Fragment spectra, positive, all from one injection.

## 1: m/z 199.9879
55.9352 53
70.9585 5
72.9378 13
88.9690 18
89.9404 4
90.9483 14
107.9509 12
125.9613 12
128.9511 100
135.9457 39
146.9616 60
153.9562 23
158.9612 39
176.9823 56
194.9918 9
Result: Likely inorganic or metal-containing ion. Elutes at 99 s.

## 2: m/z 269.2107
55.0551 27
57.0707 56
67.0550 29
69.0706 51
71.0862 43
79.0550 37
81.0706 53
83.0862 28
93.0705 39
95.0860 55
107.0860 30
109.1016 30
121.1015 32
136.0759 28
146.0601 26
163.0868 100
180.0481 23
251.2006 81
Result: The ion is C16H29O3+. Elutes at 103 s.
Peak assignments: 121.1015 C9H13+ | 109.1016 C8H13+ | 107.0860 C8H11+ | 95.0860 C7H11+ | 93.0705 C7H9+ | 83.0862 C6H11+ | 81.0706 C6H9+ | 79.0550 C6H7+ | 71.0862 C5H11+ | 69.0706 C5H9+ | 67.0550 C5H7+ | 57.0707 C4H9+ | 55.0551 C4H7+

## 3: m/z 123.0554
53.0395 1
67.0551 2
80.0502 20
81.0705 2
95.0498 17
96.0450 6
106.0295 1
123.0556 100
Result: [M+H]+ of C6H6N2O; a weak lead is Nicotinamide, NC(=O)c1cccnc1 or something close to it. Elutes at 103 s.
Peak assignments: 123.0556 C6H7N2O+ precursor | 106.0295 C6H4NO+ (NH3 lost) | 96.0450 C5H6NO+ (HCN lost) | 80.0502 C5H6N+ (HNCO lost) | 67.0551 C5H7+ (CN2O lost) | 53.0395 C4H5+ (C2H2N2O lost)
Chance of each structure for C6H6N2O [M+H]+: 0.48 Nicotinamide, NC(=O)c1cccnc1 | 0.52 other

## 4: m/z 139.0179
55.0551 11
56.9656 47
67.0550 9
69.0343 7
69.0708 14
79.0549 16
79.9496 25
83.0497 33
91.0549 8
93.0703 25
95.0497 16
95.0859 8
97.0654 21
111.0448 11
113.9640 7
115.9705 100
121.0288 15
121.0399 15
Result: Small ions: 55.0551 C4H7+. No formula scored well. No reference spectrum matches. Elutes at 105 s.

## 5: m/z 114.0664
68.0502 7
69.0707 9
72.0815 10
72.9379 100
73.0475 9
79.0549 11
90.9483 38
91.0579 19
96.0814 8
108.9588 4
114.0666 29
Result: Best ion formula, uncertain: C4H8N3O+. A better scan would help confirm this. Elutes at 106 s.

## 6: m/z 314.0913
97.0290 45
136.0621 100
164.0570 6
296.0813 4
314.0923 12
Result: [M+H]+ of C11H15N5O4S, probably 5'-Deoxy-5'-(methylsulfinyl)adenosine, C[S+]([O-])CC1OC(n2cnc3c(N)ncnc32)C(O)C1O. Elutes at 110 s.
Peak assignments: 314.0923 C11H16N5O4S+ precursor | 164.0570 C6H6N5O+ | 136.0621 C5H6N5+ protonated adenine | 97.0290 C5H5O2+
Chance of each structure for C11H15N5O4S [M+H]+: 0.72 5'-Deoxy-5'-(methylsulfinyl)adenosine, C[S+]([O-])CC1OC(n2cnc3c(N)ncnc32)C(O)C1O | 0.28 other

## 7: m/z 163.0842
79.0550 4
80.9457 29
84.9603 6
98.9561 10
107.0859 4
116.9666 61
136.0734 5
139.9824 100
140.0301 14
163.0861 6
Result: Best ion formula, uncertain: C7H12N2NaO+. This ion alone may not settle the call. Some main peaks are unassigned, so the spectrum may be mixed. Elutes at 109 s.

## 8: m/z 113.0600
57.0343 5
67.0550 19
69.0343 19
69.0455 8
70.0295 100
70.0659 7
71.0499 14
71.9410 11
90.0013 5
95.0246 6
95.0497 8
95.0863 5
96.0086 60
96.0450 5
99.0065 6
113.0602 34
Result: Ion C6H9O2+, likely [M+H]+ of C6H8O2; structure open. Elutes at 110 s.

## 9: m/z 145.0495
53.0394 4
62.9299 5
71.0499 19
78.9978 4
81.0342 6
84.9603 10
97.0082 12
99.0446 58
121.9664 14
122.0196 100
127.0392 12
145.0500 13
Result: The ion is C6H9O4+. Some main peaks are unassigned, so the spectrum may be mixed. Elutes at 101 s.

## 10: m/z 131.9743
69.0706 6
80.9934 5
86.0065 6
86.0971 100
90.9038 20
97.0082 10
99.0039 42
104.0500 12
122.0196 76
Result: No formula scored well. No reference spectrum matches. Elutes at 102 s.

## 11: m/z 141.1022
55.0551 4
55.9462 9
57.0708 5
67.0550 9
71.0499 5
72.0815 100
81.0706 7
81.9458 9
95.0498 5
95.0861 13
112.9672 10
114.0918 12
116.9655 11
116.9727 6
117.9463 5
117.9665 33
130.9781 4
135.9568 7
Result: Ion C7H13N2O+, likely [M+H]+ of C7H12N2O; structure open. Elutes at 106 s.
Peak assignments: 114.0918 C6H12NO+ (HCN lost) | 95.0498 C6H7O+ (CH6N2 lost) | 81.0706 C6H9+ (CH4N2O lost) | 72.0815 C4H10N+ (C3H3NO lost) | 71.0499 C4H7O+ (C3H6N2 lost) | 67.0550 C5H7+ (C2H6N2O lost) | 57.0708 C4H9+ (C3H4N2O lost) | 55.0551 C4H7+ (C3H6N2O lost)

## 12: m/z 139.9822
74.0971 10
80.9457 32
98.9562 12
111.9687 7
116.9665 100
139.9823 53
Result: Likely inorganic or metal-containing ion. Elutes at 107 s.

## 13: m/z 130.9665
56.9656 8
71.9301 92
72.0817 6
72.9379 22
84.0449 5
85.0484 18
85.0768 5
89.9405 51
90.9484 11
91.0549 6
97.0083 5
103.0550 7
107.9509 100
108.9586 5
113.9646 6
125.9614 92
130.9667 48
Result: Likely inorganic or metal-containing ion. Elutes at 108 s.

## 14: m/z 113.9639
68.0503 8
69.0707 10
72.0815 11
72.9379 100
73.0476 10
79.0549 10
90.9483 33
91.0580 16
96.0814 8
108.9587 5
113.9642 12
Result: Probably not a sample metabolite as such: iron adduct ion, FeC2H4NO+. Elutes at 107 s.

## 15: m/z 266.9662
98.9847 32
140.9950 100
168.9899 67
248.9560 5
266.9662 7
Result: [M+H]+ of C3H8O10P2; best candidate, uncertain: 2,3-Bisphosphoglyceric acid, O=C(O)C(COP(=O)(O)O)OP(=O)(O)O. Elutes at 104 s.
Peak assignments: 266.9662 C3H9O10P2+ precursor | 168.9899 C3H6O6P+ (H3PO4 lost) | 140.9950 C2H6O5P+ | 98.9847 H4O4P+
Chance of each structure for C3H8O10P2 [M+H]+: 0.66 2,3-Bisphosphoglyceric acid, O=C(O)C(COP(=O)(O)O)OP(=O)(O)O | 0.09 1,3-Bisphosphoglyceric acid, O=C(OP(=O)(O)O)C(O)COP(=O)(O)O | 0.03 (1,2-dihydroxy-3-oxo-3-phosphonooxypropyl)phosphonic acid, O=C(OP(=O)(O)O)C(O)C(O)P(=O)(O)O | 0.22 other

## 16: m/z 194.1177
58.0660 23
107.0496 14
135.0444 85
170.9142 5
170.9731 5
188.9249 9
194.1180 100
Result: Ion C11H16NO2+, likely [M]+ of C11H16NO2; structure open. Elutes at 107 s.
Peak assignments: 194.1180 C11H16NO2+ precursor | 135.0444 C8H7O2+ (C3H9N lost) | 107.0496 C7H7O+ (C4H9NO lost) | 58.0660 C3H8N+
Chance of each structure for C11H16NO2 [M]+: 0.57 (4-carboxyphenyl)methyl-trimethylazanium, C[N+](C)(C)Cc1ccc(C(=O)O)cc1 | 0.06 (3-carboxyphenyl)methyl-trimethylazanium, C[N+](C)(C)Cc1cccc(C(=O)O)c1 | 0.37 other

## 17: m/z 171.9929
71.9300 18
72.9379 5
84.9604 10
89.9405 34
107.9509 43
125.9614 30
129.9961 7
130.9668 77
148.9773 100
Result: Likely inorganic or metal-containing ion. Elutes at 99 s.

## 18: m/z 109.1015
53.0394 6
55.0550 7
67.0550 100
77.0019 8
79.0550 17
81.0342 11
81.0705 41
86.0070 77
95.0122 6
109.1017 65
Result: Best ion formula, uncertain: C8H13+. Elutes at 104 s.
Peak assignments: 109.1017 C8H13+ precursor | 81.0705 C6H9+ (C2H4 lost) | 79.0550 C6H7+ (C2H6 lost) | 67.0550 C5H7+ (C3H6 lost) | 55.0550 C4H7+ (C4H6 lost) | 53.0394 C4H5+ (C4H8 lost)

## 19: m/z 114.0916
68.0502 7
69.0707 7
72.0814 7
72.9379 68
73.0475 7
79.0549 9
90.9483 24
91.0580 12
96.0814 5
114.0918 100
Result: The ion is C6H12NO+. Elutes at 100 s.

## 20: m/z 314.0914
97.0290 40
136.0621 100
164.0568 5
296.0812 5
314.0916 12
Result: [M+H]+ of C11H15N5O4S, probably 5'-Deoxy-5'-(methylsulfinyl)adenosine, C[S+]([O-])CC1OC(n2cnc3c(N)ncnc32)C(O)C1O. Elutes at 99 s.
Peak assignments: 314.0916 C11H16N5O4S+ precursor | 164.0568 C6H6N5O+ | 97.0290 C5H5O2+
Chance of each structure for C11H15N5O4S [M+H]+: 0.72 5'-Deoxy-5'-(methylsulfinyl)adenosine, C[S+]([O-])CC1OC(n2cnc3c(N)ncnc32)C(O)C1O | 0.28 other

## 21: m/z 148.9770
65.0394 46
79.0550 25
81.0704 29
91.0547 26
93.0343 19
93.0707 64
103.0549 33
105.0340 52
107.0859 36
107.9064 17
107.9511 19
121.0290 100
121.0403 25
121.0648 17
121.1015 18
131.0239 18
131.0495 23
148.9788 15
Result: No formula scored well. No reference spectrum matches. Elutes at 106 s.

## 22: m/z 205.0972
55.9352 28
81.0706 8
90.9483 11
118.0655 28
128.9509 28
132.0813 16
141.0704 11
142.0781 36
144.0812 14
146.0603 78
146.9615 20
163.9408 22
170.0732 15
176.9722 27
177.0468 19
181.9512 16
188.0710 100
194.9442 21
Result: The ion is C11H13N2O2+. A better scan would help confirm this. Elutes at 109 s.

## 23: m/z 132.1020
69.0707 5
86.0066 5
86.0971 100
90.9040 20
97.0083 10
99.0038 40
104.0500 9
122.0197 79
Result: Ion C6H14NO2+, likely [M+H]+ of C6H13NO2; structure open. Some main peaks are unassigned, so the spectrum may be mixed. Elutes at 102 s.

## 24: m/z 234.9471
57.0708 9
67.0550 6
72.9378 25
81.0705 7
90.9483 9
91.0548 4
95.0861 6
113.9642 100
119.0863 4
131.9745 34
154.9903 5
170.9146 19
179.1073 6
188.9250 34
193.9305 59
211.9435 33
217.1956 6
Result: Probably not a sample metabolite as such: iron adduct ion, FeC4H7N2O4S+. Elutes at 105 s.

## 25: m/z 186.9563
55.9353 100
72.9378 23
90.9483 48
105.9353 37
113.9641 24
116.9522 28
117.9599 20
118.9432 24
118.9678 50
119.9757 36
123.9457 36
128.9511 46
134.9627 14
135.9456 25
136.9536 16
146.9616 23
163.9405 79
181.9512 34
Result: Likely inorganic or metal-containing ion. Elutes at 103 s.

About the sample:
Organism: Mus musculus
MS platform: Q Exactive Plus
Health: healthy
Method: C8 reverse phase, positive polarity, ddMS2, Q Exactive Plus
Material: lung tissue
Treatment: uninfected control
Extract: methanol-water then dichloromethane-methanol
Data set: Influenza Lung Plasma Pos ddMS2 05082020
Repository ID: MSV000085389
